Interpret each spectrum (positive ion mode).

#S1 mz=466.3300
151.075 100 C9H11O2+
294.315 69 C20H40N+ loss of C3H9O6P
466.329 49 precursor
312.326 35 C20H42NO+ loss of C3H7O5P
448.318 22 C23H47NO5P+ loss of H2O
84.081 20 C5H10N+
155.010 8 C3H8O5P+
123.080 8 C8H11O+
95.086 7 C7H11+
69.070 7 C5H9+
55.055 7 C4H7+
98.984 6 H4O4P+
431.352 5
83.086 5 C6H11+
57.070 5 C4H9+
58.065 5 C3H8N+
56.050 5 C3H6N+
81.070 4
70.065 4
67.054 4
392.291 4
98.096 4
97.101 3
413.341 3
191.107 2
71.086 2
Result: A weak lead: LPE O-18:1, C23H48NO6P, [M+H]+. Retention time: 507 s.

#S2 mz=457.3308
165.091 100 C10H13O2+
205.122 23 C13H17O2+
95.085 19 C7H11+
203.106 19 C13H15O2+
109.101 14 C8H13+
81.070 12 C6H9+
107.086 11 C8H11+
457.329 11 precursor
93.070 8 C7H9+
83.086 7 C6H11+
137.096 7 C9H13O+
69.070 7 C5H9+
191.108 7 C12H15O2+
281.284 6 C19H37O+ loss of C10H8O3
55.054 6 C4H7+
137.133 6 C10H17+
121.101 6 C9H13+
149.095 6 C10H13O+
97.101 5 C7H13+
137.851 5
134.073 5
202.804 5
199.112 5 C14H15O+
133.101 5 C10H13+
51.995 4
Result: Likely formula C29H44O4 ([M+H]+, ion C29H45O4+). Class: Prenol lipids. Retention time: 508 s.
Ranked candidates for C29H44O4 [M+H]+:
- CC(=CCCC(C)=CCCC1(C)CCc2c(C)c(O)c(C)c(C)c2O1)CCC=C(CO)CO, p=0.15
- CC(=CCCC1(C)CCc2c(C)c(O)c(C)c(C)c2O1)CCC=C(C)CCCC(C)C(=O)O (in silico), p=0.05
- none of these, p=0.80

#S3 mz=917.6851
470.337 100
321.276 34 C21H37O2+
917.682 15 precursor
890.375 6
464.033 5
796.226 5
116.117 4
51.909 3
Result: Ion formula probably C58H93O8+. Another ion of the same compound would help confirm this. Retention time: 509 s.

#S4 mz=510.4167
104.107 100
86.097 29
151.075 21 C9H11O2+
125.000 17
191.107 14 C12H15O2+
184.074 14
177.091 10 C11H13O2+
60.081 9
429.337 8 C28H45O3+ loss of C2H11NO2
149.096 7 C10H13O+
205.123 7 C13H17O2+
81.070 6 C6H9+
95.086 5 C7H11+
411.326 4
123.081 3
71.073 3
167.070 3
109.102 3
98.985 2
119.084 2
165.091 2
69.070 2
57.070 2
Result: Ion formula probably C30H56NO5+. A better scan would help confirm this. Retention time: 509 s.

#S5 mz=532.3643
197.081 100 C10H13O4+
95.086 18 C7H11+
81.070 13 C6H9+
237.112 12 C13H17O4+
123.117 11 C9H15+
93.070 9 C7H9+
211.096 9 C11H15O4+
107.085 9 C8H11+
151.076 8 C9H11O2+
119.086 8 C9H11+
79.054 7 C6H7+
55.054 7 C4H7+
263.129 7 C15H19O4+
105.070 7 C8H9+
231.102 6 C14H15O3+
452.253 6
84.924 5
Result: Likely formula C31H46O6 ([M+NH4]+, ion C31H50NO6+). Class: Prenol lipids. Retention time: 510 s.

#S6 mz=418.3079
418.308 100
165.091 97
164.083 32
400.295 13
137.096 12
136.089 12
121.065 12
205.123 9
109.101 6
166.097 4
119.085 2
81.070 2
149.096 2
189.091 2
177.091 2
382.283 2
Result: Ion formula probably C26H41O4+. What was isolated is the M+1 isotope of that ion. Retention time: 510 s.

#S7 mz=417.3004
165.091 100 C10H13O2+
399.289 26 C26H39O3+ loss of H2O
417.297 20 precursor
149.097 16 C10H13O+
205.123 14 C13H17O2+
95.086 13 C7H11+
191.107 12 C12H15O2+
81.070 12 C6H9+
93.070 11 C7H9+
177.092 11 C11H13O2+
69.070 9 C5H9+
163.112 9 C11H15O+
83.086 9 C6H11+
109.101 9 C8H13+
137.096 9 C9H13O+
107.086 9 C8H11+
203.107 8 C13H15O2+
381.279 8 C26H37O2+ loss of 2 H2O
55.055 7 C4H7+
121.101 7 C9H13+
175.112 5 C12H15O+
135.081 5 C9H11O+
79.054 4 C6H7+
67.054 4 C5H7+
349.156 4
97.101 4 C7H13+
199.112 4
371.298 4
231.137 4
217.124 4
201.127 3
186.168 3
105.070 3
131.085 3
57.070 3
68.043 3
Result: Likely formula C26H40O4 ([M+H]+, ion C26H41O4+). Class: Prenol lipids. Retention time: 511 s.
Ranked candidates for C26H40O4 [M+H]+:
- CC(=CCCCCC(C)C(=O)O)CCCC1(C)CCc2c(C)c(O)c(C)c(C)c2O1, p=0.08
- CC(=CCCC(C)CCCC1(C)CCc2c(C)c(O)c(C)c(C)c2O1)CCC(=O)O (in silico), p=0.05
- none of these, p=0.87

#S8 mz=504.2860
197.081 100
504.286 27 precursor
95.086 22 C7H11+
81.070 20 C6H9+
109.101 18 C8H13+
107.086 12 C8H11+
123.117 12 C9H15+
67.054 12 C5H7+
169.086 11 C9H13O3+
105.070 9 C8H9+
461.247 9 C21H43KO6P+ loss of C2H5N
155.969 8
149.133 7 C11H17+
55.055 7 C4H7+
154.062 7
91.055 6 C7H7+
143.086 6 C11H11+
135.116 6 C10H15+
50.079 5
Result: Ion formula probably C23H48KNO6P+. Another ion of the same compound would help confirm this. Retention time: 511 s.

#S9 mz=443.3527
69.070 100 C5H9+
81.070 68 C6H9+
95.086 58 C7H11+
139.076 56 C8H11O2+
83.086 44 C6H11+
55.055 31 C4H7+
109.101 30 C8H13+
57.070 26 C4H9+
97.101 24 C7H13+
67.054 24 C5H7+
165.091 23 C10H13O2+
123.117 21 C9H15+
71.086 19 C5H11+
93.070 19 C7H9+
107.086 18 C8H11+
111.117 17 C8H15+
79.054 14 C6H7+
109.065 14 C7H9O+
149.096 14 C10H13O+
443.352 13 precursor
425.340 11 C29H45O2+ loss of H2O
305.285 11 C21H37O+ loss of C8H10O2
137.133 10 C10H17+
287.274 10 C21H35+ loss of C8H12O3
105.070 10 C8H9+
121.101 10 C9H13+
161.132 9 C12H17+
91.054 9 C7H7+
133.101 9 C10H13+
193.086 9 C11H13O3+
119.085 9 C9H11+
123.081 9 C8H11O+
167.070 8 C9H11O3+
137.060 7 C8H9O2+
135.117 7 C10H15+
147.117 7 C11H15+
Result: Composition C29H47O3+; not identified further. A better scan would help confirm this. Retention time: 515 s.

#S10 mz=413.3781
149.096 100 C10H13O+
189.128 94 C13H17O+
151.076 41
165.091 26
205.122 23
191.107 16
69.070 13 C5H9+
174.104 10
175.111 9 C12H15O+
177.091 8
95.086 7 C7H11+
93.070 6 C7H9+
57.070 6 C4H9+
81.070 6 C6H9+
219.138 5
55.054 5 C4H7+
97.101 5 C7H13+
121.101 5 C9H13+
83.086 5 C6H11+
179.107 5
109.101 5 C8H13+
203.143 4 C14H19O+
71.086 4 C5H11+
135.081 4
67.054 3
123.081 3
163.112 3
189.091 3
147.116 3
105.070 3
173.095 2
203.107 2
Result: [M+H-H2O]+ of C29H50O2; probably alpha-Tocopherol, Cc1c(C)c2c(c(C)c1O)CCC(C)(CCCC(C)CCCC(C)CCCC(C)C)O2 or a near isomer. Retention time: 516 s.
Ranked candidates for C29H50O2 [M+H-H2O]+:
- alpha-Tocopherol, Cc1c(C)c2c(c(C)c1O)CCC(C)(CCCC(C)CCCC(C)CCCC(C)C)O2, p=0.88
- none of these, p=0.12

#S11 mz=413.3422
149.096 100 C10H13O+
189.128 96 C13H17O+
151.076 25 C9H11O2+
165.091 17 C10H13O2+
174.104 12
205.123 12 C13H17O2+
175.111 10 C12H15O+
69.070 8 C5H9+
191.107 8 C12H15O2+
203.143 7 C14H19O+
121.101 6 C9H13+
93.070 6 C7H9+
95.085 5 C7H11+
81.070 4 C6H9+
83.086 4 C6H11+
105.070 4
179.107 4
177.091 4
97.101 3
55.055 3
111.117 3
135.080 3
189.092 3
57.070 3
219.138 3
109.102 2
91.054 2
161.097 2
67.054 2
79.054 2
187.111 2
Result: Ion formula probably C28H45O2+. A better scan would help confirm this. Retention time: 516 s.
Ranked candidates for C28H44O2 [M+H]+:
- CC(C)=CCCC(C)CCCC(C)=CCCC1(C)CCc2cc(O)c(C)c(C)c2O1, p=0.15
- CC(=CCCC1(C)CCc2c(C)c(O)cc(C)c2O1)CCC=C(C)CCCC(C)C, p=0.11
- C=CC(C(C)CCC=C(C)CCCC(C)C)C1(C)CCc2c(C)c(O)cc(C)c2O1, p=0.03
- none of these, p=0.71

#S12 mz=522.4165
165.091 100 C10H13O2+
459.346 76 C29H47O4+ loss of C2H9NO
441.336 46 C29H45O3+ loss of C2H11NO2
149.096 14 C10H13O+
205.122 13 C13H17O2+
69.070 12 C5H9+
81.070 12 C6H9+
109.101 9 C8H13+
95.086 9 C7H11+
177.091 9 C11H13O2+
55.054 9 C4H7+
83.086 7 C6H11+
203.105 7 C13H15O2+
163.111 7 C11H15O+
413.344 6 C28H45O2+ loss of C3H11NO3
133.101 5 C10H13+
395.333 5 C28H43O+ loss of C3H13NO4
135.117 5 C10H15+
199.112 5 C14H15O+
191.107 5 C12H15O2+
93.070 5 C7H9+
123.116 4 C9H15+
159.117 4 C12H15+
57.070 4 C4H9+
137.096 4 C9H13O+
97.101 4 C7H13+
368.250 4
217.123 4
333.806 4
353.016 4
85.060 4
69.890 4
112.141 4
67.054 3
Result: Likely formula C31H52O5 ([M+NH4]+, ion C31H56NO5+). Class: Prenol lipids. A better scan would help confirm this. Retention time: 516 s.

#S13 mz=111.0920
111.092 100 precursor
70.065 18 C4H8N+ loss of C2H3N
88.004 6
93.045 3
97.010 3
83.060 2 C4H7N2+ loss of C2H4
69.045 1 C3H5N2+ loss of C3H6
94.003 1
Result: Composition C6H11N2+; not identified further. A better scan would help confirm this. Retention time: 517 s.

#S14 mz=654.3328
637.305 100 C33H51O8P2+ loss of NH3
581.243 55 C29H43O8P2+ loss of C4H11N
337.024 51
57.070 47 C4H9+
83.049 38 C5H7O+
147.117 36 C11H15+
393.086 26 C15H23O8P2+
525.181 20 C25H35O8P2+ loss of C8H19N
469.118 12 C21H27O8P2+ loss of C12H27N
239.047 11
91.054 6 C7H7+
175.015 6 C6H8O4P+
141.070 5 C11H9+
151.016 5
227.047 5
169.076 4
159.081 4 C11H11O+
119.086 4 C9H11+
163.016 4
105.070 4
98.984 3
413.054 3
133.101 3
55.055 2
132.094 2
Result: [M+NH4]+ of C33H50O8P2; best candidate, uncertain: CC(C)(C)c1ccc(OP2(=O)OCC3(CO2)COP(=O)(Oc2ccc(C(C)(C)C)cc2C(C)(C)C)OC3)c(C(C)(C)C)c1. Retention time: 519 s.
Ranked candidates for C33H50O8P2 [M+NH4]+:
- CC(C)(C)c1ccc(OP2(=O)OCC3(CO2)COP(=O)(Oc2ccc(C(C)(C)C)cc2C(C)(C)C)OC3)c(C(C)(C)C)c1, p=0.51
- none of these, p=0.49

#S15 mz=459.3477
165.091 100 C10H13O2+
441.336 21 C29H45O3+ loss of H2O
149.096 15 C10H13O+
69.070 15 C5H9+
205.123 12 C13H17O2+
81.070 12 C6H9+
55.055 12 C4H7+
95.086 10 C7H11+
109.101 9 C8H13+
177.091 9 C11H13O2+
137.096 8 C9H13O+
191.107 8 C12H15O2+
459.345 8 precursor
413.344 7 C28H45O2+ loss of CH2O2
163.112 7 C11H15O+
203.107 7 C13H15O2+
97.101 6 C7H13+
107.086 6 C8H11+
83.085 6 C6H11+
67.054 6 C5H7+
175.112 5 C12H15O+
93.070 5 C7H9+
57.070 5 C4H9+
199.112 5 C14H15O+
121.101 5 C9H13+
423.324 4
395.334 3
135.117 3
119.086 3
123.117 3
149.133 3
135.080 3
187.112 3
189.091 2
105.070 2
201.127 2
Result: Likely formula C29H46O4 ([M+H]+, ion C29H47O4+). Class: Prenol lipids. Retention time: 519 s.
Ranked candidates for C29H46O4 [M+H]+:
- CC(=CCCC(C)CCCC(C)CCCC1(C)CCc2c(C)c(O)c(C)c(C)c2O1)C(=O)O (in silico), p=0.14
- Cc1c(C)c2c(c(C=O)c1O)CCC(C)(C(=O)CCC(C)CCCC(C)CCCC(C)C)O2, p=0.10
- none of these, p=0.76

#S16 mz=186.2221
186.222 100 precursor
130.159 17 C8H20N+ loss of C4H8
57.070 10 C4H9+ loss of C8H19N
74.096 5 C4H12N+ loss of C8H16
118.967 3
119.975 2
116.952 1
152.827 1
87.993 1
130.914 1
111.100 1
63.032 1
90.933 1
Result: Composition C12H28N+; not identified further. Class: Organonitrogen compounds. A better scan would help confirm this. Retention time: 522 s.

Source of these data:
Organism: Mus musculus
MS platform: Q Exactive
Title: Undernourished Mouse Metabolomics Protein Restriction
